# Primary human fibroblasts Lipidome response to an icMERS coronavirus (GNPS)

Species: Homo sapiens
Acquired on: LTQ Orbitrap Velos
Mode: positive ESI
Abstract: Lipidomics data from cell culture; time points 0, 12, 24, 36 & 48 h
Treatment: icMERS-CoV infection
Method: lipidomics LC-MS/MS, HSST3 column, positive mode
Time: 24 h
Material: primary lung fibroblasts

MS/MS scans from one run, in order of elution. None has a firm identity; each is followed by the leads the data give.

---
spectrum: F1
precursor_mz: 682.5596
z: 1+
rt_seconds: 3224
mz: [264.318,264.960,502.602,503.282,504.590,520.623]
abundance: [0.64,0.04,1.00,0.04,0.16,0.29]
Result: Ion formula C40H76NO7+; adduct and structure open. This scan alone may not settle the call. Some main peaks are unassigned, so the spectrum may be mixed.

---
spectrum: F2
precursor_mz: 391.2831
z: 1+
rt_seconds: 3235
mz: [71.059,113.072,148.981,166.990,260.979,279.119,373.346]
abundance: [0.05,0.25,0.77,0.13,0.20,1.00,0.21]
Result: Ion formula C24H39O4+; adduct and structure open. This scan alone may not settle the call. Some main peaks are unassigned, so the spectrum may be mixed.

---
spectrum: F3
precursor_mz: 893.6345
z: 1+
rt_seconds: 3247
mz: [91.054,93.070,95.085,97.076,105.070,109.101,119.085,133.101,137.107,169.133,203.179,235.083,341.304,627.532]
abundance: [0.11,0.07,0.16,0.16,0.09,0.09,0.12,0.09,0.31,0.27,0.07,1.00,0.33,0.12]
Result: Small ions: 137.107 C8H13N2+, 133.101 C10H13+, 119.085 C9H11+, 109.101 C8H13+, 105.070 C8H9+, 97.076 C5H9N2+, 95.085 C7H11+, 93.070 C7H9+, 91.054 C7H7+.

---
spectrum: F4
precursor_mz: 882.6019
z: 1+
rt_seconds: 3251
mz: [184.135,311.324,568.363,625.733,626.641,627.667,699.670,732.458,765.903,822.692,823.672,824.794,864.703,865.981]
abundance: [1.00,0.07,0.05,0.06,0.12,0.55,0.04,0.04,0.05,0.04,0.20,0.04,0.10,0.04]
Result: Best ion formula, uncertain: C52H85NO8P+. This scan alone may not settle the call.

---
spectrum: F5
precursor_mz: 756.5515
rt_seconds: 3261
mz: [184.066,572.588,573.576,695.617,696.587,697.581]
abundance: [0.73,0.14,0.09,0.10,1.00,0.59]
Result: Best ion formula, uncertain: C42H79NO8P+. This scan alone may not settle the call.

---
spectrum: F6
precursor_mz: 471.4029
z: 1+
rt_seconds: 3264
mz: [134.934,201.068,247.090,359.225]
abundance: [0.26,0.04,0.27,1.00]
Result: Ion formula C28H55O5+; adduct and structure open. This scan alone may not settle the call. Some main peaks are unassigned, so the spectrum may be mixed.

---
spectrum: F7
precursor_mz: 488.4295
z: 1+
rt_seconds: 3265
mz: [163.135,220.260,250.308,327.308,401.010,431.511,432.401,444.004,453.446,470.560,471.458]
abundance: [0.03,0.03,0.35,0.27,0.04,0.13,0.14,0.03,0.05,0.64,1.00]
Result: Best ion formula, uncertain: C28H58NO5+. This ion alone may not settle the call. Some main peaks are unassigned, so the spectrum may be mixed.

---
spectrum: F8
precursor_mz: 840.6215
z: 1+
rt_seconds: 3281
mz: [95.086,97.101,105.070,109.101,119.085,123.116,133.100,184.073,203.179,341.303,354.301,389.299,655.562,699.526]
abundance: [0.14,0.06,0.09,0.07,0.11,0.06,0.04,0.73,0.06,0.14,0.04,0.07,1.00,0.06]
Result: Small ions: 119.085 C9H11+, 109.101 C8H13+, 105.070 C8H9+, 97.101 C7H13+, 95.086 C7H11+.
